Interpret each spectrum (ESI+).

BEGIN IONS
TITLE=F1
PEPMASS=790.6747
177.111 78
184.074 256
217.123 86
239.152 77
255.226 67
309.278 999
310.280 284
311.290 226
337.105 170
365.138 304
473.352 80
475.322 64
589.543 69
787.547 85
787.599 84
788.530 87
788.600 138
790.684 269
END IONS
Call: Tentative composition C45H92NO9+. A better scan would help confirm this. Eluted at 10.2 min.

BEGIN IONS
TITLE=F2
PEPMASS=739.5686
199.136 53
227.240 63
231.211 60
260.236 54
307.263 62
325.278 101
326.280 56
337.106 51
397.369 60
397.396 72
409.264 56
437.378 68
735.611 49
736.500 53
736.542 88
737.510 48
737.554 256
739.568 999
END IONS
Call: No annotation. Eluted at 10.3 min.

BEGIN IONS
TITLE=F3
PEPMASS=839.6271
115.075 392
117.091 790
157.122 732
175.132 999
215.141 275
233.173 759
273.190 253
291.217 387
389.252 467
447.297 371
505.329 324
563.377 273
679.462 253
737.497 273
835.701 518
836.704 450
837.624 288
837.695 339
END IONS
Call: By mass alone: 157.122 C9H17O2+, 117.091 C6H13O2+. Eluted at 10.3 min.

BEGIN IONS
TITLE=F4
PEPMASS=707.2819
89.057 41
117.089 56
153.096 56
185.153 77 C11H21O2+
193.157 52 C11H22NaO+
311.290 74
312.297 64
365.135 999 C20H22NaO5+
366.138 223
367.137 78
397.278 51
427.242 43 C33H31+
451.335 51
505.343 46
703.515 64
704.486 55
704.528 83
705.510 119
END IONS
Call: Tentative composition C40H44NaO10+. A better scan would help confirm this. Eluted at 10.3 min.

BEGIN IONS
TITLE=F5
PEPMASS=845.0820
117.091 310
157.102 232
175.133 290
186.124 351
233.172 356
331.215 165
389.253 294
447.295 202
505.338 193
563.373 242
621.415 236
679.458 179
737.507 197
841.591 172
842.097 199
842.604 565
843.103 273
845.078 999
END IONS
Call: By mass alone: 117.091 C6H13O2+. Eluted at 10.3 min.

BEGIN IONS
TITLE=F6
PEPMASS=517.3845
102.064 20
159.118 20
171.139 22
233.114 999 C12H18NaO3+
234.117 117
235.126 55
251.124 40 C12H20NaO4+
255.233 37
261.148 43 C16H21O3+
517.384 158 precursor
END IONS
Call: Tentative composition C30H54NaO5+. This ion alone may not settle the call. Eluted at 10.3 min.

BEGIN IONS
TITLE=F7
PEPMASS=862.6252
233.116 178 C14H17O3+
252.265 74
264.267 999 C18H34N+
265.272 177
282.280 84 C18H36NO+
365.134 360
425.371 65
502.497 179 C34H64NO+
503.494 57
517.385 366
518.399 104
519.399 200
520.507 809 C34H66NO2+
521.511 294
522.508 73
844.615 174 C46H86NO12+ (H2O lost)
845.623 91
859.671 59
END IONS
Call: A weak lead: Hex2Cer 34:1;O2, C46H87NO13, [M+H]+. Eluted at 10.3 min.

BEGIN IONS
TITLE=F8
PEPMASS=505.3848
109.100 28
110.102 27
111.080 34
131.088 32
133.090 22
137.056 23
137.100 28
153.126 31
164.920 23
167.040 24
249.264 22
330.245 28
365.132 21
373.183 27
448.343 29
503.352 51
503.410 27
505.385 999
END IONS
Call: Tentative composition C31H53O5+. A better scan would help confirm this. Eluted at 10.4 min.

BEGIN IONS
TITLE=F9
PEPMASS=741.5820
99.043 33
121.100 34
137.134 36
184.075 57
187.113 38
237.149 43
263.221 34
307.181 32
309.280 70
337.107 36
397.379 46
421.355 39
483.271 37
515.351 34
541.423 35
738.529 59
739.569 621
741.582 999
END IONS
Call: Tentative composition C40H83N2NaO6P+. This ion alone may not settle the call. Eluted at 10.4 min.

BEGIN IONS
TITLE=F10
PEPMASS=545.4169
93.072 28
135.121 38
145.103 39
181.155 27
235.134 32
251.197 27
255.233 32
259.128 42
261.145 999 C14H22NaO3+
262.147 113
263.162 33
283.261 75
337.106 78
338.112 33
389.295 30
447.420 29
543.405 60
545.415 399 precursor
END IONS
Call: Tentative composition C32H58NaO5+. A better scan would help confirm this. Eluted at 10.4 min.

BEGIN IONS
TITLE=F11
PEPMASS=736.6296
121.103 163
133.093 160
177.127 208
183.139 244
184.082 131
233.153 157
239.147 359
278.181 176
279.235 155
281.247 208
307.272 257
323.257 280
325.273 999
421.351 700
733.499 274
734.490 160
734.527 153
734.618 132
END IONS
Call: Tentative composition C40H87N3O6P+. A better scan would help confirm this. Eluted at 10.4 min.

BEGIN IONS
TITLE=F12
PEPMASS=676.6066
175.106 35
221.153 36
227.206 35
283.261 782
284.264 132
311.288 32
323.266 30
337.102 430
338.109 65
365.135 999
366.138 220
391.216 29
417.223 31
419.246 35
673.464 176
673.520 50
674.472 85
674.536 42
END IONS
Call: Tentative composition C39H82NO7+. Eluted at 10.5 min.

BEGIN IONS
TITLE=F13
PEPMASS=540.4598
97.066 95
109.065 364 C7H9O+
119.087 252
123.081 71 C8H11O+
133.100 118 C10H13+
135.083 88
135.118 195
145.101 312 C11H13+
151.075 999 C9H11O2+
152.077 93
155.107 119 C9H15O2+
161.130 80
163.111 370 C11H15O+
179.145 88
181.119 91
221.156 208
225.107 70
282.282 158
END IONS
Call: Tentative composition C32H62NO5+. This ion alone may not settle the call. Eluted at 10.5 min.

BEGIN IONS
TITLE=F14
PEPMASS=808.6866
283.262 999 C18H35O2+
284.264 143
327.285 24
808.685 165 precursor
END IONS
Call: Tentative composition C45H94NO10+. Eluted at 10.5 min.
Structure candidates for C45H90O10 [M+NH4]+, most likely first: CCCCCCCCCCCCCCCC(=O)OCCOCCOCCOCCOCCOCCOCCOCCOCCCCCCCCCCCCC: 48% | something else: 52%

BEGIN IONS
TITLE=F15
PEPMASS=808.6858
133.083 45
233.172 27
283.227 37
283.262 999 C18H35O2+
284.267 259
315.284 29
327.289 23
365.135 25
371.311 26
415.335 27
805.550 28
806.562 25
806.686 20
808.685 245 precursor
END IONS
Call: Tentatively CCCCCCCCCCCCCCCC(=O)OCCOCCOCCOCCOCCOCCOCCOCCOCCCCCCCCCCCCC or a related isomer (C45H90O10, [M+NH4]+). A better scan would help confirm this. Eluted at 10.5 min.
Structure candidates for C45H90O10 [M+NH4]+, most likely first: CCCCCCCCCCCCCCCC(=O)OCCOCCOCCOCCOCCOCCOCCOCCOCCCCCCCCCCCCC: 70% | something else: 30%

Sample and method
Sample origin: Homo sapiens
Instrument: maXis
Study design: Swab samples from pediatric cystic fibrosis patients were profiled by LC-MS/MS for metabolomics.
Method: maXis LC-MS/MS
Clinical group: pediatric cystic fibrosis
Project: Pediatric CF samples
